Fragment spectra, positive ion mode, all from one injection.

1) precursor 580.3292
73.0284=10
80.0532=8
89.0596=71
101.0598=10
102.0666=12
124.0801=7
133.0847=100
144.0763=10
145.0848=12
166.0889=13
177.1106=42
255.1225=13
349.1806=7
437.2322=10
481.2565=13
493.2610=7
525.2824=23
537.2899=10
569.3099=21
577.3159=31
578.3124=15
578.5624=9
Tentative composition C25H51NNaO12+. This ion alone may not settle the call. RT = 265 s

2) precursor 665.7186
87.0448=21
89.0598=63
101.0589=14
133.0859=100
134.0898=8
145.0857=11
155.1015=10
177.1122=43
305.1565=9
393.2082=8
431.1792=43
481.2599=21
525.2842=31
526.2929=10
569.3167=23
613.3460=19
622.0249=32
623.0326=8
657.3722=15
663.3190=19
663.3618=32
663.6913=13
Fragments with one fitting formula: 145.0857 C7H13O3+, 133.0859 C6H13O3+, 89.0598 C4H9O2+. RT = 266 s

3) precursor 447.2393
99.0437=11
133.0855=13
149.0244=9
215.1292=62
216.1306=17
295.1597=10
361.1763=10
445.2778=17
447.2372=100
Fragments with one fitting formula: 133.0855 C6H13O3+, 99.0437 C5H7O2+. RT = 282 s

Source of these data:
Source given for the study: Marine Sediment
Instrument: impact
Sample: extract: 50% methanol; material: marine reef sediment; method: C18 RP-UHPLC, positive mode, Bruker maXis Impact
Title: SEED Sediment Samples Dec 2018
Repository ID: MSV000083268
